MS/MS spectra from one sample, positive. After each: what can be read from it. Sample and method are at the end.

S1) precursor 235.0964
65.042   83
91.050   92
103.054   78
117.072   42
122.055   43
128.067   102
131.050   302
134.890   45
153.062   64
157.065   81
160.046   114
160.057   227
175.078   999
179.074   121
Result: Assigned ions: 157.065 C11H9O+, 131.050 C9H7O+, 103.054 C8H7+. Ion formula probably C13H15O4+. Much of the strong signal is not assigned to this ion. Eluted at 846 s.

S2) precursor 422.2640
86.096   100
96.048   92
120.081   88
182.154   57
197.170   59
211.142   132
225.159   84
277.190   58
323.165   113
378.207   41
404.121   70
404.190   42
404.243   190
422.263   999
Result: Low-mass fragments fit 120.081 C8H10N+, 86.096 C5H12N+. Commonly read as 120.081 (phenylalanine immonium), 86.096 (leucine or isoleucine immonium), though other structures fit. Eluted at 846 s.

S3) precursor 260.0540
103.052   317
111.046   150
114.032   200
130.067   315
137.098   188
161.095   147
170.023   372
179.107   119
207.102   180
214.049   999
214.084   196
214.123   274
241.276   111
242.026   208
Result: Losses from the precursor: CH2O2 to 214.049. Eluted at 846 s.

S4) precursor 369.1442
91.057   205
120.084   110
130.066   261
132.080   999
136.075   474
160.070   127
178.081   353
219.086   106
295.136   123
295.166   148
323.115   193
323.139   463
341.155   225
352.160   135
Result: Losses from the precursor: CH2O2 to 323.139. Peaks explained: 323.139 C19H19N2O3+, 136.075 C8H10NO+, 130.066 C9H8N+. Ion C20H21N2O5+, likely [M+H]+ of C20H20N2O5; structure open. Eluted at 845 s.

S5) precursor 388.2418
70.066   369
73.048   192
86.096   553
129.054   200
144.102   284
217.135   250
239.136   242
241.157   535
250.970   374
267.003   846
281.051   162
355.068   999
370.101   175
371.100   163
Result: Low-mass fragments fit 86.096 C5H12N+, 70.066 C4H8N+. Commonly read as 86.096 (leucine or isoleucine immonium), 70.066 (proline immonium), though other structures fit. Eluted at 845 s.

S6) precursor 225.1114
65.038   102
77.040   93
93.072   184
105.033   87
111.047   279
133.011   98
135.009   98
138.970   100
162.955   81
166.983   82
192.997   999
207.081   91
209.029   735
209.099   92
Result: Low-mass fragments fit 77.040 C6H5+. Eluted at 847 s.

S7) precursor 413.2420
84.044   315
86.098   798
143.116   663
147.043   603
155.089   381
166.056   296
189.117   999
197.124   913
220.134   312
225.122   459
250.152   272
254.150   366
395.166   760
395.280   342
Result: Unassigned. Eluted at 846 s.

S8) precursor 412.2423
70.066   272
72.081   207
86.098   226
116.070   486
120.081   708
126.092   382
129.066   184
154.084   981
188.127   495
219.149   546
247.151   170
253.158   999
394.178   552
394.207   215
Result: Low-mass fragments fit 129.066 C5H9N2O2+, 126.092 C7H12NO+, 120.081 C8H10N+, 72.081 C4H10N+, 70.066 C4H8N+. Commonly read as 120.081 (phenylalanine immonium), 70.066 (proline immonium), though other structures fit. Eluted at 845 s.

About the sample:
Source given for the study: vinegar
Instrument: Agilent 5977B,  TripleTOF5600
Run details: material: commercial vinegar
Project: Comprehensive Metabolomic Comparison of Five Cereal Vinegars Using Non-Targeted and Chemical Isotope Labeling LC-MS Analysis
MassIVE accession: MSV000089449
